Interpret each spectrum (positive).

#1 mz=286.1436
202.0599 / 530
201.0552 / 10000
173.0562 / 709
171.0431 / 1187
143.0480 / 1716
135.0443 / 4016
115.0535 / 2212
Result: The ion is C17H20NO3+. tR 837 s.

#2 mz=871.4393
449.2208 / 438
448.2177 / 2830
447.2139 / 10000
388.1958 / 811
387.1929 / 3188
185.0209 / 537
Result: Ion C52H64NaO10+, likely [2M+Na]+ of C26H32O5; structure open. This ion alone may not settle the call. Estimated probability 0.79. tR 493 s.
Fragment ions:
m/z 185.0209 C9H6NaO3+
m/z 387.1929 C24H28NaO3+
m/z 447.2139 C26H32NaO5+

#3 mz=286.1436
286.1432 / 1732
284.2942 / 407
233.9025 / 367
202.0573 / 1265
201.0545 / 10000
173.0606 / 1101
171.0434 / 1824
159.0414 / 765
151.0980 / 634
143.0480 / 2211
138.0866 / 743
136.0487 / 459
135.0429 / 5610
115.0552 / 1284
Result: Tentative composition C17H20NO3+. This spectrum alone may not be enough to confirm it. Estimated probability 0.73. tR 595 s.
Fragment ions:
m/z 135.0429 C8H7O2+
m/z 143.0480 C10H7O+
m/z 171.0434 C11H7O2+
m/z 201.0545 C12H9O3+
m/z 286.1432 precursor

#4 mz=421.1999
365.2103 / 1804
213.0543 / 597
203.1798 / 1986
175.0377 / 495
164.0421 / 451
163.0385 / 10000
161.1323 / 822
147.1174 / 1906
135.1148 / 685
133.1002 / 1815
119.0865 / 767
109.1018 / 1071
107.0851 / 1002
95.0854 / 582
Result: Fragments with one fitting formula: 161.1323 C12H17+, 107.0851 C8H11+, 95.0854 C7H11+. tR 483 s.

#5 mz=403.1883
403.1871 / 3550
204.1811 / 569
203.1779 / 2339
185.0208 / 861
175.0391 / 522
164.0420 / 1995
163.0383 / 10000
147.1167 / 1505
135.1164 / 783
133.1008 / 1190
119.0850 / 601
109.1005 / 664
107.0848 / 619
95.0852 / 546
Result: Tentative composition C24H28NaO4+. Estimated probability 0.67. tR 446 s.
Fragment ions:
m/z 95.0852 C7H11+
m/z 107.0848 C8H11+
m/z 109.1005 C8H13+
m/z 119.0850 C9H11+
m/z 135.1164 C10H15+
m/z 147.1167 C11H15+
m/z 175.0391 C10H7O3+
m/z 185.0208 C9H6NaO3+
m/z 403.1871 precursor
Ranked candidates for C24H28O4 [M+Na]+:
Conferone, CC1=CCC2C(C)(C)C(=O)CCC2(C)C1COc1ccc2ccc(=O)oc2c1: 0.17
not listed: 0.83

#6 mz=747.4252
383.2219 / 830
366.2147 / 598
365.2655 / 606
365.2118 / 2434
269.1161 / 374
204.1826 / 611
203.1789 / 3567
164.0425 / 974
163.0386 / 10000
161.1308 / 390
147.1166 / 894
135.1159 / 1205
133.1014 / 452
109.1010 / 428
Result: Tentative composition C48H59O7+. This ion alone may not settle the call. Estimated probability 0.85. tR 438 s.
Fragment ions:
m/z 109.1010 C8H13+
m/z 135.1159 C10H15+
m/z 147.1166 C11H15+
m/z 203.1789 C15H23+
m/z 383.2219 C24H31O4+

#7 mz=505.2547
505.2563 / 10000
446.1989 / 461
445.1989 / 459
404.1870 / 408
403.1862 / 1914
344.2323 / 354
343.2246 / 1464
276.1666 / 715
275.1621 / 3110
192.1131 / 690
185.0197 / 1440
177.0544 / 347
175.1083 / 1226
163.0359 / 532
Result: Tentative composition C29H38NaO6+. Estimated probability 0.70. tR 458 s.
Fragment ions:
m/z 175.1083 C10H16NaO+
m/z 177.0544 C10H9O3+
m/z 185.0197 C9H6NaO3+
m/z 192.1131 C12H16O2+•
m/z 343.2246 C20H32NaO3+
m/z 344.2323 C20H33NaO3+•
m/z 403.1862 C24H28NaO4+
m/z 445.1989 C26H30NaO5+
m/z 505.2563 precursor

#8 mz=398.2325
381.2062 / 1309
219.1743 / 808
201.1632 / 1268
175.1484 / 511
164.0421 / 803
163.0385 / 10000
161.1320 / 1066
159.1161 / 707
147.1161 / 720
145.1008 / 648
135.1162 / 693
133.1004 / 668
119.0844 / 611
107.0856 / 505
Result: [M+NH4]+ of C24H28O4; best candidate, uncertain: Conferone, CC1=CCC2C(C)(C)C(=O)CCC2(C)C1COc1ccc2ccc(=O)oc2c1. Estimated probability 0.56. tR 443 s.
Fragment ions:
m/z 107.0856 C8H11+
m/z 119.0844 C9H11+
m/z 135.1162 C10H15+
m/z 145.1008 C11H13+
m/z 147.1161 C11H15+
m/z 159.1161 C12H15+
m/z 161.1320 C12H17+
m/z 175.1484 C13H19+
m/z 201.1632 C15H21+
m/z 219.1743 C15H23O+
m/z 381.2062 C24H29O4+
Ranked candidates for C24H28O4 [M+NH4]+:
Conferone, CC1=CCC2C(C)(C)C(=O)CCC2(C)C1COc1ccc2ccc(=O)oc2c1: 0.56
CC1=CCC2C(C)(C)C(=O)CCC2(C)C1COc1cccc2ccc(=O)oc12: 0.09
C=C1CCC(=O)C(C)(C)C1CCC(C)=CCOc1ccc2ccc(=O)oc2c1: 0.07
C=C1C(COc2ccc3ccc(=O)oc3c2)CCC2C(C)(C)C(=O)CCC12C: 0.03
not listed: 0.25

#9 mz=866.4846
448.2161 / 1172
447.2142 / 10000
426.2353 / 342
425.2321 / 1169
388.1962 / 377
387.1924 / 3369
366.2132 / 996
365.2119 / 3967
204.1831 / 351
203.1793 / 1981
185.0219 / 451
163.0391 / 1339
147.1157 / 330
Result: Ion C52H68NO10+, likely [2M+NH4]+ of C26H32O5; structure open. This ion alone may not settle the call. Estimated probability 0.77. tR 494 s.
Fragment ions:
m/z 203.1793 C15H23+
m/z 365.2119 C27H27N+•
m/z 425.2321 C26H33O5+
m/z 447.2142 C28H31O5+

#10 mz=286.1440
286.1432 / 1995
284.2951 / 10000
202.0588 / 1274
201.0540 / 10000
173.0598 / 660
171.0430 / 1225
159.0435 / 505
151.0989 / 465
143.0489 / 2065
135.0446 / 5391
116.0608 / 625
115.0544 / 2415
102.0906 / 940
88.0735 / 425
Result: The ion is C17H20NO3+. Estimated probability 1.00. tR 540 s.
Fragment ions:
m/z 102.0906 C5H12NO+
m/z 115.0544 C9H7+
m/z 135.0446 C8H7O2+
m/z 143.0489 C10H7O+
m/z 159.0435 C10H7O2+
m/z 171.0430 C11H7O2+
m/z 173.0598 C11H9O2+
m/z 201.0540 C12H9O3+
m/z 286.1432 precursor

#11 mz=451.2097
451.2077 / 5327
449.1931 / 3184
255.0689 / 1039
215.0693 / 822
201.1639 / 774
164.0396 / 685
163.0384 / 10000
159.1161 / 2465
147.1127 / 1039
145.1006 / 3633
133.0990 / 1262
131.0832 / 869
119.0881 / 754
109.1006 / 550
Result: Fragments with one fitting formula: 159.1161 C12H15+, 147.1127 C6H15N2O2+, 145.1006 C11H13+, 109.1006 C8H13+. tR 442 s.

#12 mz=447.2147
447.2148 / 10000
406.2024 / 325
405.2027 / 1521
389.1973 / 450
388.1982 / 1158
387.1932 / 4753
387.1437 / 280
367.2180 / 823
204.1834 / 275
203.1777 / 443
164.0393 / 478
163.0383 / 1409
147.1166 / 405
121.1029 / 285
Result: Tentative composition C26H32NaO5+. Estimated probability 0.76. tR 479 s.
Fragment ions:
m/z 147.1166 C11H15+
m/z 387.1932 C24H28NaO3+
m/z 405.2027 C24H30NaO4+
m/z 447.2148 precursor

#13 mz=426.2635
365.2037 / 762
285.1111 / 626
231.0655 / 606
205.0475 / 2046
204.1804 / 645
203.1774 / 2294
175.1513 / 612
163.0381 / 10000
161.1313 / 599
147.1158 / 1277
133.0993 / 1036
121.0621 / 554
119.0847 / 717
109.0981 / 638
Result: Tentative composition C26H36NO4+. Estimated probability 0.76. tR 447 s.
Fragment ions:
m/z 119.0847 C9H11+
m/z 147.1158 C11H15+
m/z 161.1313 C12H17+
m/z 231.0655 C13H11O4+
m/z 285.1111 C17H17O4+

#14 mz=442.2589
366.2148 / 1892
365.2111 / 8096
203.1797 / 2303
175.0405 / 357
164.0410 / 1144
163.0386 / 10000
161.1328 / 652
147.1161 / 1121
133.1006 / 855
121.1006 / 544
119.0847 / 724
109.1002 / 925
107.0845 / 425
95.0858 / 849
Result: [M+NH4]+ of C26H32O5; a weak lead is C=C1CCC2C(C)(C)C(OC(C)=O)CCC2(C)C1COc1ccc2ccc(=O)oc2c1 or something close to it. Estimated probability 0.63. tR 479 s.
Fragment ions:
m/z 95.0858 C7H11+
m/z 107.0845 C8H11+
m/z 109.1002 C8H13+
m/z 119.0847 C9H11+
m/z 121.1006 C9H13+
m/z 147.1161 C11H15+
m/z 161.1328 C12H17+
m/z 203.1797 C15H23+
m/z 365.2111 C24H29O3+
Ranked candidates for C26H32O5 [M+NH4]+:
C=C1CCC2C(C)(C)C(OC(C)=O)CCC2(C)C1COc1ccc2ccc(=O)oc2c1: 0.43
C=C1CCC(OC(C)=O)C(C)(C)C1CCC(C)=CCOc1ccc2ccc(=O)oc2c1: 0.07
not listed: 0.50

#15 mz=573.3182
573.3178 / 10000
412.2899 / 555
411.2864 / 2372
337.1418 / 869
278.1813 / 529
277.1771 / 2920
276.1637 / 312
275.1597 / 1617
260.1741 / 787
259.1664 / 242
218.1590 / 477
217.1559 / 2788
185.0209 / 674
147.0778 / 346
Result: Tentative composition C34H46NaO6+. Estimated probability 0.67. tR 526 s.
Fragment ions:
m/z 147.0778 C8H12NaO+
m/z 185.0209 C9H6NaO3+
m/z 217.1559 C13H22NaO+
m/z 259.1664 C15H24NaO2+
m/z 277.1771 C15H26NaO3+
m/z 337.1418 C21H21O4+
m/z 411.2864 C25H40NaO3+
m/z 573.3178 precursor

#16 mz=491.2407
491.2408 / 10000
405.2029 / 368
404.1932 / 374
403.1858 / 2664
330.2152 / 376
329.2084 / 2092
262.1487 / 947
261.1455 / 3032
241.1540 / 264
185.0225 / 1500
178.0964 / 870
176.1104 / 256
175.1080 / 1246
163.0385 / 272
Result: Tentative composition C28H36NaO6+. Estimated probability 0.74. tR 442 s.
Fragment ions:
m/z 175.1080 C10H16NaO+
m/z 261.1455 C14H22NaO3+
m/z 329.2084 C19H30NaO3+
m/z 330.2152 C19H31NaO3+•
m/z 403.1858 C24H28NaO4+
m/z 405.2029 C24H30NaO4+
m/z 491.2408 precursor

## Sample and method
Source given for the study: food metagenome
Acquired on: maXis
Extract: ethanol-water (19:1)
Material: Asafoetida_powder
Food category: food_source_plant
Method: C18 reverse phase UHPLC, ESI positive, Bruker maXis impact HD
Setting: solid material, frozen
Project: GFOP - Food - Beverage - Data set 1
MassIVE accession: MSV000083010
